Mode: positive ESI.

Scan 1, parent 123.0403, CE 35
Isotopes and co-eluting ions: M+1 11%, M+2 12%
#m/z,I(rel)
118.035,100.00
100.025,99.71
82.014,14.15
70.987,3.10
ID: Reads as magnesium adduct ion (MgC4H7N2O+). It comes off at 1326 s.

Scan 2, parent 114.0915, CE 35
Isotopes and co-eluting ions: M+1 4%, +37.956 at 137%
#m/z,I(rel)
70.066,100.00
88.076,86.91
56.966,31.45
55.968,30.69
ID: The ion is C6H12NO+. It comes off at 1329 s.
Structure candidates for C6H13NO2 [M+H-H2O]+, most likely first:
- 4-(2-Hydroxyethyl)morpholine, OCCN1CCOCC1 30%
- none of these 70%

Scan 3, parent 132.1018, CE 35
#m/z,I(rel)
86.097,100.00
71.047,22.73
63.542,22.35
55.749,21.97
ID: Mass differences fit CH2O2 to 86.097. Ion C6H14NO2+, likely [M+H]+ of C6H13NO2; structure open. Class: Carboxylic acids and derivatives. This scan alone may not settle the call. The spectrum may be mixed. It comes off at 1329 s.
Structure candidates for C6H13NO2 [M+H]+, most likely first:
- Leucine, CC(C)CC(N)C(=O)O 45%
- Isoleucine, CCC(C)C(N)C(=O)O 6%
- none of these 49%

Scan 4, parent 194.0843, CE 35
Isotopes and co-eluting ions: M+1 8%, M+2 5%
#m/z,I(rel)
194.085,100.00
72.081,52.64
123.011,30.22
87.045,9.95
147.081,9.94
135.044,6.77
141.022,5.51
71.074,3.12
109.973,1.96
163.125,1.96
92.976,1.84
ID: Tentative composition C7H16NO3S+. It comes off at 1332 s.

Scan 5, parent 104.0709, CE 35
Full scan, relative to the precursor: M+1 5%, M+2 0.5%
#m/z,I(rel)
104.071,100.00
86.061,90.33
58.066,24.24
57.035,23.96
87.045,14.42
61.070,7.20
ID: Mass differences fit NH3 to 87.045, H2O to 86.061, CH2O2 to 58.066. Tentatively 3-aminoisobutanoic acid, CC(CN)C(=O)O (C4H9NO2, [M+H]+). It comes off at 1339 s.
Structure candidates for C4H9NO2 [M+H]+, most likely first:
- 3-aminoisobutanoic acid, CC(CN)C(=O)O 62%
- none of these 38%

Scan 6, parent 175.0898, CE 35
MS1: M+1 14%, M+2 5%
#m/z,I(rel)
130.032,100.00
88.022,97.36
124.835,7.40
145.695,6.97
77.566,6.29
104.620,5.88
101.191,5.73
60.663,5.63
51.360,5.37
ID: Mass differences fit C2H7N to 130.032. Ion C7H15N2OS+, likely [M+H]+ of C7H14N2OS; structure open. It comes off at 1340 s.

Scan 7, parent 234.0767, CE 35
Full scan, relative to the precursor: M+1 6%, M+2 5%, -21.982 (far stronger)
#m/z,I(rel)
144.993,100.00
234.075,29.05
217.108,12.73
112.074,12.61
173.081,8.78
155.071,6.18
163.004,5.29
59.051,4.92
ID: Tentatively C[N+](C)(CCO)CCCS(=O)(=O)[O-] (C7H17NO4S, [M+Na]+). Class: Organic sulfonic acids and derivatives. It comes off at 1343 s.
Structure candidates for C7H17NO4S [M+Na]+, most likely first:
- C[N+](C)(CCO)CCCS(=O)(=O)[O-] 59%
- none of these 41%

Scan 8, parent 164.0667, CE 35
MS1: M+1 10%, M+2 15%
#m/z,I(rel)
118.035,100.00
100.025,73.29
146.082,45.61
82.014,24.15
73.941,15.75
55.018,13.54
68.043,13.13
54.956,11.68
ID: Reads as magnesium adduct ion (MgC6H10N3O+). It comes off at 1343 s.

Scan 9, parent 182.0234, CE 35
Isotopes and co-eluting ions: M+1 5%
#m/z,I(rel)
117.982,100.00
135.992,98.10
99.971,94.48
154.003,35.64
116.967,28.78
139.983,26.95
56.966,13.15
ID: Reads as inorganic or metal-containing ion. It comes off at 1343 s.

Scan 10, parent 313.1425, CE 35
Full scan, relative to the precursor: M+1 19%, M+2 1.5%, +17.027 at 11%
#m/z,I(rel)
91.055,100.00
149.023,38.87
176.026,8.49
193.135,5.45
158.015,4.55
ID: [M+H]+ of C19H20O4; probably Benzyl butyl phthalate, CCCCOC(=O)c1ccccc1C(=O)OCc1ccccc1 or a near isomer. Class: Benzene and substituted derivatives. It comes off at 1346 s.
Structure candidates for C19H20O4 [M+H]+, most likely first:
- Benzyl butyl phthalate, CCCCOC(=O)c1ccccc1C(=O)OCc1ccccc1 85%
- none of these 15%

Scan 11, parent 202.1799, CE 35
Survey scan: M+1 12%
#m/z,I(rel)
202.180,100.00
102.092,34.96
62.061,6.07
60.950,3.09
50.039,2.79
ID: Likely 4-Hydroxy-1-(2-hydroxyethyl)-2,2,6,6-tetramethylpiperidine, CC1(C)CC(O)CC(C)(C)N1CCO (C11H23NO2, [M+H]+). It comes off at 1346 s.
Structure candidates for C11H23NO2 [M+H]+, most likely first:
- 4-Hydroxy-1-(2-hydroxyethyl)-2,2,6,6-tetramethylpiperidine, CC1(C)CC(O)CC(C)(C)N1CCO 77%
- 1-(methoxymethyl)-2,2,6,6-tetramethylpiperidin-4-ol, COCN1C(C)(C)CC(O)CC1(C)C 3%
- none of these 20%

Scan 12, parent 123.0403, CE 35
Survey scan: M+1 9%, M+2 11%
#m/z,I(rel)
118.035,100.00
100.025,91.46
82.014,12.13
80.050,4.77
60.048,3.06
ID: Reads as magnesium adduct ion (MgC4H7N2O+). It comes off at 1350 s.

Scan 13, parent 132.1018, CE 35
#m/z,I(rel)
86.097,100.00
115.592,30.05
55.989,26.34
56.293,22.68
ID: Mass differences fit CH2O2 to 86.097. Ion C6H14NO2+, likely [M+H]+ of C6H13NO2; structure open. Class: Carboxylic acids and derivatives. This scan alone may not settle the call. The spectrum may be mixed. It comes off at 1353 s.
Structure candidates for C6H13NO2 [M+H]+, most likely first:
- Leucine, CC(C)CC(N)C(=O)O 45%
- Isoleucine, CCC(C)C(N)C(=O)O 6%
- none of these 49%

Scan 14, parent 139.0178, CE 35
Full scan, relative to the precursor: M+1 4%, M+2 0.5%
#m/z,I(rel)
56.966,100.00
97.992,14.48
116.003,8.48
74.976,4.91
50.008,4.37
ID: Reads as calcium adduct ion (CaC4H7N2O+). This scan alone may not settle the call. It comes off at 1357 s.

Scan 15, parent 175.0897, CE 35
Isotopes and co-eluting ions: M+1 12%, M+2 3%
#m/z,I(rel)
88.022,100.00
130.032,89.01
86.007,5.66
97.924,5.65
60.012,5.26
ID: Mass differences fit C2H7N to 130.032. Tentatively N,N-dimethylmorpholine-4-carbothioamide, CN(C)C(=S)N1CCOCC1 (C7H14N2OS, [M+H]+). It comes off at 1364 s.
Structure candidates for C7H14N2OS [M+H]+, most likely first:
- N,N-dimethylmorpholine-4-carbothioamide, CN(C)C(=S)N1CCOCC1 59%
- none of these 41%

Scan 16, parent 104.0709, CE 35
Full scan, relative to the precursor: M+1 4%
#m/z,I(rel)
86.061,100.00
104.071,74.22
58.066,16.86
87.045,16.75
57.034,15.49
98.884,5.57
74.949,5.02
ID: Mass differences fit NH3 to 87.045, H2O to 86.061, CH2O2 to 58.066. Tentatively 3-aminoisobutanoic acid, CC(CN)C(=O)O (C4H9NO2, [M+H]+). It comes off at 1366 s.
Structure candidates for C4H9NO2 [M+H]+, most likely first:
- 3-aminoisobutanoic acid, CC(CN)C(=O)O 62%
- none of these 38%

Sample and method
Sample origin: Mus musculus
Mass spectrometer: Thermo Q Exactive Orbitrap
This injection: genotype: Akita diabetic dam; health: diabetic pregnancy (hyperglycemic); material: fetal brain; treatment: 13C-glucose infusion of dam for 3 hours; time: embryonic day 18
Dataset: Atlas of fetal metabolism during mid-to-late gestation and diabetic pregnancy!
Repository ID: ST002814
